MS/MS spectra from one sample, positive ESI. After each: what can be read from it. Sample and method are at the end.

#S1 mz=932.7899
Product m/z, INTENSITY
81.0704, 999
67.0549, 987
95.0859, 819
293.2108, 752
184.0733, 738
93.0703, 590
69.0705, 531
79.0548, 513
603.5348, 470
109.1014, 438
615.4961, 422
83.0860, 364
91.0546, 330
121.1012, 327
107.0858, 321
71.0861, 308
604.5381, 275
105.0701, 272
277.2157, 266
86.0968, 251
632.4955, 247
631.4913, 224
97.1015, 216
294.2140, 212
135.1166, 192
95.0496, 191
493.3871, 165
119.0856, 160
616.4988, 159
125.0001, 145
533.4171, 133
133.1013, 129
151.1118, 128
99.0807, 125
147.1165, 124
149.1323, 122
Fragments with one fitting formula: 149.1323 C11H17+, 135.1166 C10H15+, 133.1013 C10H13+, 121.1012 C9H13+, 119.0856 C9H11+, 109.1014 C8H13+, 107.0858 C8H11+, 105.0701 C8H9+, 99.0807 C6H11O+, 97.1015 C7H13+, 95.0859 C7H11+, 95.0496 C6H7O+, 93.0703 C7H9+, 91.0546 C7H7+, 86.0968 C5H12N+, 83.0860 C6H11+, 81.0704 C6H9+, 79.0548 C6H7+, 71.0861 C5H11+, 69.0705 C5H9+, 67.0549 C5H7+. Commonly read as 91.0546 (benzyl or tropylium), though other structures fit. Formula: undetermined. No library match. tR 4.5 min.

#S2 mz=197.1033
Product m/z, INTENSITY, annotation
91.0546, 999, 
113.0824, 441, C4H9N4+ (loss of C4H4O2)
137.0820, 281, C6H9N4+ (loss of C2H4O2)
155.0927, 250, C6H11N4O+ (loss of C2H2O)
179.0927, 211, C8H11N4O+ (loss of H2O)
69.0706, 190, C5H9+
95.0860, 189, 
81.0705, 181, C6H9+
74.0970, 155, 
110.0715, 145, C5H8N3+ (loss of C3H5NO2)
55.0550, 140, C4H7+
197.1042, 133, C8H13N4O2+ (precursor)
67.0549, 132, C5H7+
93.0703, 115, 
109.0761, 115, C6H9N2+ (loss of C2H4N2O2)
151.0976, 105, C7H11N4+ (loss of CH2O2)
95.0608, 101, C5H7N2+
70.0659, 101, C4H8N+
56.0502, 100, C3H6N+
85.0766, 98, C4H9N2+
97.0651, 97, C6H9O+
95.0495, 97, C6H7O+
79.0547, 93, C6H7+
111.0918, 89, C6H11N2+ (loss of C2H2N2O2)
153.1138, 86, C7H13N4+ (loss of CO2)
71.0499, 83, C4H7O+
96.0562, 82, C4H6N3+
81.0341, 82, C5H5O+
112.0873, 82, C5H10N3+ (loss of C3H3NO2)
124.0873, 79, C6H10N3+ (loss of C2H3NO2)
109.1016, 79, 
71.0611, 78, C3H7N2+
82.0656, 76, C5H8N+
97.0764, 75, C5H9N2+
98.0717, 74, C4H8N3+ (loss of C4H5NO2)
111.0804, 73, 
Ion C8H13N4O2+, likely [M+H]+ of C8H12N4O2; structure open. A better scan would help confirm this. tR 4.3 min.

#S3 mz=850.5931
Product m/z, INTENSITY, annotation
184.0733, 999, 
86.0969, 307, C5H12N+
125.0000, 220, C2H6O4P+
60.0815, 60, C3H10N+
185.0769, 58, 
71.0736, 35, 
98.9845, 34, 
104.1073, 25, 
Tentatively the lipid PC 40:6;O (C48H84NO9P, [M+H]+). tR 4.5 min.

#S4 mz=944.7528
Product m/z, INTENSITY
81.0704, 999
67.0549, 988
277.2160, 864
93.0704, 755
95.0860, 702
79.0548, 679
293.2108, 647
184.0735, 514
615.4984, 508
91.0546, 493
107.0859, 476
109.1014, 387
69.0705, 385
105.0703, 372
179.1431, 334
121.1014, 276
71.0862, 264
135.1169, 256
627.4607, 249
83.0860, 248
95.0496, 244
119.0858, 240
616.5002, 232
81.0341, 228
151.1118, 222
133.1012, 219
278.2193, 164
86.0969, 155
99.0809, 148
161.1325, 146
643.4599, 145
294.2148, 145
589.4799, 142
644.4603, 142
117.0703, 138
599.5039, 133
Fragments with one fitting formula: 161.1325 C12H17+, 135.1169 C10H15+, 133.1012 C10H13+, 121.1014 C9H13+, 119.0858 C9H11+, 117.0703 C9H9+, 109.1014 C8H13+, 107.0859 C8H11+, 105.0703 C8H9+, 99.0809 C6H11O+, 95.0860 C7H11+, 95.0496 C6H7O+, 93.0704 C7H9+, 91.0546 C7H7+, 86.0969 C5H12N+, 83.0860 C6H11+, 81.0704 C6H9+, 81.0341 C5H5O+, 79.0548 C6H7+, 71.0862 C5H11+, 69.0705 C5H9+, 67.0549 C5H7+. Commonly read as 91.0546 (benzyl or tropylium), though other structures fit. Formula: undetermined. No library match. tR 4.5 min.

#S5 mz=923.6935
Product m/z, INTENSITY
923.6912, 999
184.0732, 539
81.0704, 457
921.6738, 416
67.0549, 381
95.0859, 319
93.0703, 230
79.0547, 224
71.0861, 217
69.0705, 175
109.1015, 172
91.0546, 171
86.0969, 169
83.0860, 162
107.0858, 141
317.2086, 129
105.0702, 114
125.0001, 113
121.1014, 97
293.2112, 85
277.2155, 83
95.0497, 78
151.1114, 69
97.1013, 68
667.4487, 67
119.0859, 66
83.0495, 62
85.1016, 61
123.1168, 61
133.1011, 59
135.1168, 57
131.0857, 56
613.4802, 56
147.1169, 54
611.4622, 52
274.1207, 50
Fragments with one fitting formula: 147.1169 C11H15+, 135.1168 C10H15+, 133.1011 C10H13+, 131.0857 C10H11+, 123.1168 C9H15+, 121.1014 C9H13+, 119.0859 C9H11+, 109.1015 C8H13+, 107.0858 C8H11+, 105.0702 C8H9+, 97.1013 C7H13+, 95.0859 C7H11+, 95.0497 C6H7O+, 93.0703 C7H9+, 91.0546 C7H7+, 86.0969 C5H12N+, 85.1016 C6H13+, 83.0860 C6H11+, 83.0495 C5H7O+, 81.0704 C6H9+, 79.0547 C6H7+, 71.0861 C5H11+, 69.0705 C5H9+, 67.0549 C5H7+. Commonly read as 91.0546 (benzyl or tropylium), though other structures fit. Formula: undetermined. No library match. tR 4.5 min.

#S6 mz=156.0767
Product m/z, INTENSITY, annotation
139.0742, 999, C6H9N3O+•
98.0478, 923, 
112.0872, 902, C5H10N3+ (loss of CO2)
110.0716, 891, C5H8N3+ (loss of CH2O2)
115.9642, 790, 
114.1028, 749, 
114.0664, 715, C4H8N3O+ (loss of C2H2O)
67.0549, 674, C5H7+ (loss of CH3N3O2)
154.0973, 615, 
69.0454, 587, C3H5N2+ (loss of C3H5NO2)
72.0814, 579, C4H10N+ (loss of C2N2O2)
95.0859, 576, 
69.0705, 556, C5H9+ (loss of CHN3O2)
72.0450, 491, C3H6NO+ (loss of C3H4N2O)
97.0651, 457, 
113.0713, 436, C5H9N2O+ (loss of HNCO)
97.0762, 398, C5H9N2+ (loss of CHNO2)
113.9639, 398, 
56.0502, 392, C3H6N+
58.0659, 392, C3H8N+ (loss of C3H2N2O2)
95.0607, 390, C5H7N2+ (loss of CH3NO2)
83.0607, 389, C4H7N2+ (loss of C2H3NO2)
70.0656, 387, C4H8N+ (loss of C2H2N2O2)
74.9381, 375, 
71.0497, 371, C4H7O+ (loss of C2H3N3O)
81.0703, 369, 
55.0549, 365, C4H7+
93.0703, 358, 
87.0556, 332, C3H7N2O+ (loss of C3H3NO)
111.0919, 328, 
83.0497, 324, C5H7O+ (loss of CH3N3O)
156.0771, 323, C6H10N3O2+ (precursor)
109.1014, 319, 
86.0967, 314, 
136.0871, 305, 
98.0717, 299, C4H8N3+ (loss of C2H2O2)
Ion C6H10N3O2+, likely [M+H]+ of C6H9N3O2; structure open. tR 4.1 min.
Ranked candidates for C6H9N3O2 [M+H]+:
- 11% histidine, NC(Cc1c[nH]cn1)C(=O)O
- 89% none of these

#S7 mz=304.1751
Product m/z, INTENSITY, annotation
113.0599, 999, C6H9O2+ (*CCOC(=O)C(=C)C)
69.0342, 106, C4H5O+ (*C(=O)C(=C)C)
91.0547, 102, C7H7+
114.0633, 85, 
58.0659, 38, 
95.0860, 29, 
81.0703, 26, 
67.0550, 24, 
[M+NH4]+ of C14H22O6, probably C=C(C)C(=O)OCCOCCOCCOC(=O)C(=C)C. tR 4.5 min.
Ranked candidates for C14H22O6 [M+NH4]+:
- 74% C=C(C)C(=O)OCCOCCOCCOC(=O)C(=C)C
- 26% none of these

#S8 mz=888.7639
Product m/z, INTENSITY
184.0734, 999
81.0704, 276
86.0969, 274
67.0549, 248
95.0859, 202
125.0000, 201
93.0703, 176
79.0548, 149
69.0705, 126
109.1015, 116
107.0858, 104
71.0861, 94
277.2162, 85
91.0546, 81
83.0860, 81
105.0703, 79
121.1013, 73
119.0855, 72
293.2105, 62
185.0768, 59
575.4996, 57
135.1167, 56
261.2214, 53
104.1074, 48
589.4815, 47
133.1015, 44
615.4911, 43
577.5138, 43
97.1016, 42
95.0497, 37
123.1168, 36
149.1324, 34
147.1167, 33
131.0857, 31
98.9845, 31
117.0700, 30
Fragments with one fitting formula: 135.1167 C10H15+, 121.1013 C9H13+, 119.0855 C9H11+, 109.1015 C8H13+, 107.0858 C8H11+, 105.0703 C8H9+, 95.0859 C7H11+, 93.0703 C7H9+, 91.0546 C7H7+, 86.0969 C5H12N+, 83.0860 C6H11+, 81.0704 C6H9+, 79.0548 C6H7+, 71.0861 C5H11+, 69.0705 C5H9+, 67.0549 C5H7+. Formula: undetermined. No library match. tR 4.5 min.

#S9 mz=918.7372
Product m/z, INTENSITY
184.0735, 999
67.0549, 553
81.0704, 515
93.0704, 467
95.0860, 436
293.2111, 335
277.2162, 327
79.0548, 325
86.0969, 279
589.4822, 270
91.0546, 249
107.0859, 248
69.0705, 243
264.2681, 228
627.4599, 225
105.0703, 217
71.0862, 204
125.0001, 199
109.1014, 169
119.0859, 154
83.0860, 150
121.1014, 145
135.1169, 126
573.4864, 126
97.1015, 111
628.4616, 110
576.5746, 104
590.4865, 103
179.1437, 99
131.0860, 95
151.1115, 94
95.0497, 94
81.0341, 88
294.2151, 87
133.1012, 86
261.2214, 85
Fragments with one fitting formula: 135.1169 C10H15+, 133.1012 C10H13+, 131.0860 C10H11+, 121.1014 C9H13+, 119.0859 C9H11+, 109.1014 C8H13+, 107.0859 C8H11+, 105.0703 C8H9+, 97.1015 C7H13+, 95.0860 C7H11+, 95.0497 C6H7O+, 93.0704 C7H9+, 91.0546 C7H7+, 86.0969 C5H12N+, 83.0860 C6H11+, 81.0704 C6H9+, 81.0341 C5H5O+, 79.0548 C6H7+, 71.0862 C5H11+, 69.0705 C5H9+, 67.0549 C5H7+. Commonly read as 91.0546 (benzyl or tropylium), though other structures fit. Formula: undetermined. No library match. tR 4.4 min.

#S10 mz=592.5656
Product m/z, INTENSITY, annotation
262.2526, 999, C18H32N+
82.0657, 188, C5H8N+
263.2566, 178, 
574.5563, 107, C38H72NO2+ (loss of H2O)
280.2636, 96, C18H34NO+
67.0549, 91, C5H7+
81.0704, 77, C6H9+
184.0738, 73, 
95.0860, 73, C7H11+
250.2524, 65, 
96.0813, 58, C6H10N+
79.0547, 50, C6H7+
55.0551, 49, C4H7+
56.0503, 45, C3H6N+
69.0705, 40, C5H9+
575.5605, 37, 
93.0703, 37, 
57.0706, 33, 
264.2672, 28, 
109.1012, 28, 
60.0453, 24, 
107.0857, 24, 
86.0970, 23, 
83.0861, 23, 
556.5447, 22, 
91.0547, 21, 
125.0002, 21, 
Tentatively the lipid Cer 38:2;O2 (C38H73NO3, [M+H]+). tR 4.3 min.

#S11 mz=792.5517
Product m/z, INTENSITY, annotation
184.0733, 999, 
651.5337, 711, 
86.0969, 314, C5H12N+
91.0546, 297, C7H7+
652.5380, 289, 
67.0549, 238, C5H7+
57.0706, 226, C4H9+
81.0704, 206, C6H9+
79.0548, 196, C6H7+
124.9999, 184, C2H6O4P+
95.0859, 175, C7H11+
71.0861, 136, C5H11+
93.0702, 136, C7H9+
105.0702, 125, C8H9+
117.0700, 109, C9H9+
653.5458, 108, 
185.0768, 100, 
131.0856, 96, C10H11+
85.1016, 88, C6H13+
119.0857, 88, C9H11+
69.0705, 85, C5H9+
60.0815, 70, C3H10N+
109.1014, 70, C8H13+
83.0860, 56, C6H11+
107.0859, 53, C8H11+
145.1009, 50, C11H13+
341.3040, 41, 
129.0703, 39, 
186.0778, 39, 
143.0856, 36, 
98.9846, 36, 
97.1015, 36, 
650.5187, 35, 
133.1012, 35, 
71.0735, 33, 
95.0494, 26, 
Tentative composition C45H79NO8P+. Class: Glycerophospholipids. tR 4.2 min.

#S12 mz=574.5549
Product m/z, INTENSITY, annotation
262.2525, 999, C18H32N+
82.0656, 197, C5H8N+
263.2561, 170, 
280.2631, 100, C18H34NO+
67.0548, 79, C5H7+
81.0704, 72, C6H9+
574.5557, 70, C38H72NO2+ (precursor)
250.2527, 66, C17H32N+
95.0859, 65, C7H11+
55.0550, 51, C4H7+
79.0548, 51, C6H7+
56.0502, 50, C3H6N+
96.0812, 44, C6H10N+
93.0703, 42, C7H9+
69.0705, 39, 
57.0706, 26, 
109.1014, 25, 
83.0860, 24, 
107.0858, 23, 
91.0546, 22, 
95.0735, 20, 
Probably Cer 38:2;O2, C38H73NO3, as [M+H-H2O]+. tR 4.2 min.

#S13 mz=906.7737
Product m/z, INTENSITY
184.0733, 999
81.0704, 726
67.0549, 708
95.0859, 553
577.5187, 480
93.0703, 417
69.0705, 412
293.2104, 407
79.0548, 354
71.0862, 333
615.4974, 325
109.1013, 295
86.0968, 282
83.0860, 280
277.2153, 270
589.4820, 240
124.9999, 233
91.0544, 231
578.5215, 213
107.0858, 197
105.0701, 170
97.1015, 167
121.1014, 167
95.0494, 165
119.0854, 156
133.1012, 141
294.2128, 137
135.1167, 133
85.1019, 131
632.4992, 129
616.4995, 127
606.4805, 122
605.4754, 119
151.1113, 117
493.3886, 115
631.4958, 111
Fragments with one fitting formula: 135.1167 C10H15+, 133.1012 C10H13+, 121.1014 C9H13+, 119.0854 C9H11+, 109.1013 C8H13+, 107.0858 C8H11+, 105.0701 C8H9+, 97.1015 C7H13+, 95.0859 C7H11+, 95.0494 C6H7O+, 93.0703 C7H9+, 91.0544 C7H7+, 86.0968 C5H12N+, 85.1019 C6H13+, 83.0860 C6H11+, 81.0704 C6H9+, 79.0548 C6H7+, 71.0862 C5H11+, 69.0705 C5H9+, 67.0549 C5H7+. Commonly read as 91.0544 (benzyl or tropylium), though other structures fit. Formula: undetermined. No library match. tR 4.4 min.

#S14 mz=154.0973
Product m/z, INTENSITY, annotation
112.0873, 999, C5H10N3+ (loss of C2H2O)
110.0716, 557, C5H8N3+ (loss of C2H4O)
83.0497, 495, C5H7O+ (loss of C2H5N3)
112.0182, 374, 
89.0024, 346, 
136.0869, 331, C7H10N3+ (loss of H2O)
95.0608, 314, C5H7N2+ (loss of C2H5NO)
111.0918, 302, C6H11N2+ (loss of HNCO)
70.0657, 297, C4H8N+ (loss of C3H4N2O)
88.0047, 248, 
154.0974, 246, C7H12N3O+ (precursor)
111.0802, 238, 
111.0207, 220, 
67.0549, 217, C5H7+ (loss of C2H5N3O)
85.0765, 205, C4H9N2+ (loss of C3H3NO)
83.0607, 203, C4H7N2+ (loss of C3H5NO)
93.0703, 169, 
55.0550, 165, C4H7+ (loss of C3H5N3O)
69.0453, 151, C3H5N2+ (loss of C4H7NO)
72.0450, 148, C3H6NO+ (loss of C4H6N2)
79.0548, 144, C6H7+ (loss of CH5N3O)
97.0764, 140, C5H9N2+ (loss of C2H3NO)
152.0817, 138, 
72.0814, 135, C4H10N+ (loss of C3H2N2O)
71.0610, 134, C3H7N2+ (loss of C4H5NO)
68.0501, 131, C4H6N+ (loss of C3H6N2O)
114.1027, 131, 
109.0764, 131, C6H9N2+ (loss of CH3NO)
56.0502, 116, C3H6N+ (loss of C4H6N2O)
81.0705, 115, C6H9+ (loss of CH3N3O)
112.0510, 104, C4H6N3O+ (loss of C3H6)
95.0859, 103, 
109.1013, 102, 
113.0712, 100, C5H9N2O+ (loss of C2H3N)
69.0704, 94, C5H9+ (loss of C2H3N3O)
97.0653, 93, 
[M+H]+ of C7H11N3O; a weak lead is N-Acetylhistamine, CC(=O)NCCc1c[nH]cn1 or something close to it. tR 4.2 min.
Ranked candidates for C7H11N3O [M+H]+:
- 43% N-Acetylhistamine, CC(=O)NCCc1c[nH]cn1
- 57% none of these

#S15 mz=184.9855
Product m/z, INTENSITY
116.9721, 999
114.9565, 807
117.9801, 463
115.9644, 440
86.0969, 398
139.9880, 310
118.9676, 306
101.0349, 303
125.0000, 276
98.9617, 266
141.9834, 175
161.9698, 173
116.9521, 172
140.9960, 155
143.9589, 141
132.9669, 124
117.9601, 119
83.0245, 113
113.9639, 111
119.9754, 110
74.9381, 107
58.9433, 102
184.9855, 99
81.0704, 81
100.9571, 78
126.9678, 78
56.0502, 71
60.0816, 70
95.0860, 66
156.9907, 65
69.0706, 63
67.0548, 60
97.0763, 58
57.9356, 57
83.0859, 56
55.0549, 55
Likely inorganic or metal-containing ion. tR 4.3 min.

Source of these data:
Sample origin: Mus musculus
Acquired on: Q Exactive
Study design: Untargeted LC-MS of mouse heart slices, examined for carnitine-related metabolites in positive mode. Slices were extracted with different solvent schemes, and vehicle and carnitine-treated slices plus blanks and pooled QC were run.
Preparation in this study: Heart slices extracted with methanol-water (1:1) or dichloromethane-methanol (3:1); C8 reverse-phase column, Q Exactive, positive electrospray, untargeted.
Sample metadata: method: C8 column, positive mode, Q Exactive; latitude and longitude as deposited: 35.19 N, 97.44 W; extract: methanol-water (1:1); material: heart slices
Study: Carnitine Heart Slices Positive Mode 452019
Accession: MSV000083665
